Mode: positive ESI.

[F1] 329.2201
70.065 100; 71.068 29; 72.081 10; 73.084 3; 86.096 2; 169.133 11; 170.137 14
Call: Fragments with one fitting formula: 169.133 C9H17N2O+, 72.081 C4H10N+, 70.065 C4H8N+. The spectrum may be mixed. Eluted at 2.7 min. Collision energy 50.

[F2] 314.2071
70.065 100 "C4H8N+"; 72.081 15 "C4H10N+"; 169.134 20 "C9H17N2O+ (loss of C6H11NO3)"
Call: Tentatively Pro-Val-Val, CC(C)C(NC(=O)C(NC(=O)C1CCCN1)C(C)C)C(=O)O or a related isomer (C15H27N3O4, [M+H]+). (p = 0.67). Eluted at 2.7 min. Collision energy 50.
Structure candidates for C15H27N3O4 [M+H]+, most likely first: Pro-Val-Val, CC(C)C(NC(=O)C(NC(=O)C1CCCN1)C(C)C)C(=O)O: 0.67; none of these: 0.33

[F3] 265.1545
55.054 3; 72.081 17 "C4H10N+ (loss of C10H11NO3)"; 103.054 8 "C8H7+ (loss of C6H14N2O3)"; 120.081 100 "C8H10N+ (loss of C6H11NO3)"
Call: Likely Phenylalanylvaline, CC(C)C(NC(=O)C(N)Cc1ccccc1)C(=O)O or a close isomer (C14H20N2O3, [M+H]+). Class: Carboxylic acids and derivatives. (p = 0.79). Eluted at 2.7 min. Collision energy 50.
Structure candidates for C14H20N2O3 [M+H]+, most likely first: Phenylalanylvaline, CC(C)C(NC(=O)C(N)Cc1ccccc1)C(=O)O: 0.79; none of these: 0.21

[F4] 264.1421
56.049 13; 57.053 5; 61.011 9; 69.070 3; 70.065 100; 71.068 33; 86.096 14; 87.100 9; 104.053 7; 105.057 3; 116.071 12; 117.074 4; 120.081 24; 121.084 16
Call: C14H19N2O3+; most likely C14H18N2O3 as [M+H]+. No structure assigned. What was isolated is the M+1 isotope of that ion. (p = 0.83). Eluted at 2.7 min. Collision energy 50.

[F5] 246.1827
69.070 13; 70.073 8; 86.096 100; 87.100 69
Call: Fragments with one fitting formula: 86.096 C5H12N+, 69.070 C5H9+. The spectrum may be mixed. Eluted at 2.7 min. Collision energy 50.

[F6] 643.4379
70.065 100 "C4H8N+"; 72.081 13 "C4H10N+"; 82.996 6; 86.096 11 "C5H12N+"; 169.134 30 "C9H17N2O+"; 197.129 14 "C10H17N2O2+"; 224.030 5 "C8H6N3O5+"; 336.200 5; 475.446 6
Call: Best ion formula, uncertain: C31H59N6O8+. (p = 0.57). Eluted at 2.7 min. Collision energy 50.

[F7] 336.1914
55.054 4; 72.081 45 "C4H10N+"; 103.054 3; 120.081 100 "C8H10N+"; 153.192 2; 199.137 2; 219.150 9 "C13H19N2O+ (loss of C4H7NO3)"; 257.943 2; 295.153 3
Call: C17H26N3O4+; most likely C17H25N3O4 as [M+H]+. No structure assigned. (p = 1.00). Eluted at 2.7 min. Collision energy 50.
Structure candidates for C17H25N3O4 [M+H]+, most likely first: Phe-Val-Ala, CC(NC(=O)C(NC(=O)C(N)Cc1ccccc1)C(C)C)C(=O)O: 0.30; Val-Phe-Ala, CC(NC(=O)C(Cc1ccccc1)NC(=O)C(N)C(C)C)C(=O)O: 0.09; Val-Ala-Phe, CC(NC(=O)C(N)C(C)C)C(=O)NC(Cc1ccccc1)C(=O)O: 0.04; none of these: 0.57

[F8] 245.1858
69.070 12 "C5H9+ (loss of C7H16N2O3)"; 86.096 100 "C5H12N+ (loss of C7H13NO3)"
Call: Tentatively H-Leu-Ile-OH, CCC(C)C(NC(=O)C(N)CC(C)C)C(=O)O or a related isomer (C12H24N2O3, [M+H]+). Class: Carboxylic acids and derivatives. (p = 0.52). Eluted at 2.7 min. Collision energy 50.
Structure candidates for C12H24N2O3 [M+H]+, most likely first: Isoleucylisoleucine, CCC(C)C(N)C(=O)NC(C(=O)O)C(C)CC: 0.06; Leucylleucine, CC(C)CC(N)C(=O)NC(CC(C)C)C(=O)O: 0.05; H-Leu-Ile-OH, CCC(C)C(NC(=O)C(N)CC(C)C)C(=O)O: 0.05; H-Ile-Leu-OH, CCC(C)C(N)C(=O)NC(CC(C)C)C(=O)O: 0.04; none of these: 0.80

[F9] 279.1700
86.096 100 "C5H12N+ (loss of C10H11NO3)"; 120.081 31 "C8H10N+ (loss of C7H13NO3)"; 166.086 6 "C9H12NO2+ (loss of C6H11NO)"
Call: Tentatively H-Leu-Phe-OH, CC(C)CC(N)C(=O)NC(Cc1ccccc1)C(=O)O or a related isomer (C15H22N2O3, [M+H]+). Class: Carboxylic acids and derivatives. (p = 0.53). Eluted at 2.7 min. Collision energy 50.
Structure candidates for C15H22N2O3 [M+H]+, most likely first: H-Leu-Phe-OH, CC(C)CC(N)C(=O)NC(Cc1ccccc1)C(=O)O: 0.53; H-Ile-Phe, CCC(C)C(N)C(=O)NC(Cc1ccccc1)C(=O)O: 0.06; none of these: 0.41

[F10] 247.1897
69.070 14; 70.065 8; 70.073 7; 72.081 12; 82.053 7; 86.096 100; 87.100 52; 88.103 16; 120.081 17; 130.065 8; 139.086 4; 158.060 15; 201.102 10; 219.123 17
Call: Fragments with one fitting formula: 120.081 C8H10N+, 86.096 C5H12N+, 72.081 C4H10N+, 70.065 C4H8N+, 69.070 C5H9+. The spectrum may be mixed. Eluted at 2.7 min. Collision energy 50.

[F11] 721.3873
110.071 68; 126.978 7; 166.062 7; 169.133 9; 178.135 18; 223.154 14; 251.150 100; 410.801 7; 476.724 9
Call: Fragments with one fitting formula: 169.133 C9H17N2O+, 110.071 C5H8N3+. Eluted at 2.7 min. Collision energy 50.

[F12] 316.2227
55.054 9 "C4H7+"; 72.081 100 "C4H10N+"; 86.096 5 "C5H12N+"; 171.149 17 "C9H19N2O+ (loss of C6H11NO3)"; 217.154 2
Call: Likely CC(C)C(N)C(=O)NC(C(=O)NC(C(=O)O)C(C)C)C(C)C or a close isomer (C15H29N3O4, [M+H]+). Class: Polypeptides. (p = 0.77). Eluted at 2.7 min. Collision energy 50.
Structure candidates for C15H29N3O4 [M+H]+, most likely first: CC(C)C(N)C(=O)NC(C(=O)NC(C(=O)O)C(C)C)C(C)C: 0.77; none of these: 0.23

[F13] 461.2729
70.061 14; 70.065 100 "C4H8N+"; 80.919 7; 86.096 13 "C5H12N+"; 138.053 24 "C5H9NNaO2+"; 146.097 11 "C10H12N+"; 155.136 8; 157.096 9 "C7H13N2O2+"; 229.156 20 "C14H22NaO+"; 235.105 11 "C10H16N2NaO3+"; 251.137 25 "C11H20N2NaO3+"; 348.191 60; 461.274 79 "precursor"
Call: Best ion formula, uncertain: C22H38N4NaO5+. (p = 0.69). Eluted at 2.7 min. Collision energy 50.

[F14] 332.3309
56.049 2; 58.065 39 "C3H8N+"; 60.044 4; 69.070 3; 72.081 7 "C4H10N+"; 74.060 9; 86.096 37 "C5H12N+"; 91.054 100 "C7H7+"; 101.071 4; 142.123 3; 173.128 13; 187.144 14; 240.269 25 "C16H34N+ (loss of C7H8)"; 332.331 42 "precursor"
Call: Likely Benzyl-dimethyl-tetradecylammonium, CCCCCCCCCCCCCC[N+](C)(C)Cc1ccccc1 or a close isomer (C23H42N, [M]+). Class: Benzene and substituted derivatives. (p = 0.90) The spectrum may be mixed. Eluted at 2.7 min. Collision energy 50.
Structure candidates for C23H42N [M]+, most likely first: Benzyl-dimethyl-tetradecylammonium, CCCCCCCCCCCCCC[N+](C)(C)Cc1ccccc1: 0.90; none of these: 0.10

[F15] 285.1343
70.065 5 "C4H8N+"; 81.045 6 "C4H5N2+"; 82.053 22; 83.060 17 "C4H7N2+"; 93.045 9 "C5H5N2+ (loss of C10H12N2O2)"; 110.071 100 "C5H8N3+ (loss of C10H9NO2)"; 112.928 4; 120.081 32 "C8H10N+ (loss of C7H7N3O2)"; 130.066 5 "C9H8N+ (loss of C6H9N3O2)"; 166.061 7 "C7H8N3O2+ (loss of C8H9N)"; 195.150 5; 212.118 23 "C13H14N3+ (loss of C2H3NO2)"; 257.140 10 "C14H17N4O+ (loss of CO)"; 285.135 32 "precursor"
Call: Likely CYCLO(-HIS-PHE), O=C1NC(Cc2cnc[nH]2)C(=O)NC1Cc1ccccc1 or a close isomer (C15H16N4O2, [M+H]+). Class: Carboxylic acids and derivatives. (p = 0.70). Eluted at 2.7 min. Collision energy 50.
Structure candidates, most likely first: CYCLO(-HIS-PHE), O=C1NC(Cc2cnc[nH]2)C(=O)NC1Cc1ccccc1 as [M+H]+: 0.70; Phe-his, NC(Cc1ccccc1)C(=O)NC(Cc1cnc[nH]1)C(=O)O as [M+H-H2O]+: 0.09; none of these: 0.21

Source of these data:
Sample origin: Escherichia coli
Mass spectrometer: Thermo Orbitrap Exploris 240
Sample: dose: 4x MIC; strain: clinical isolate; material: culture supernatant; time: 4 h
Project: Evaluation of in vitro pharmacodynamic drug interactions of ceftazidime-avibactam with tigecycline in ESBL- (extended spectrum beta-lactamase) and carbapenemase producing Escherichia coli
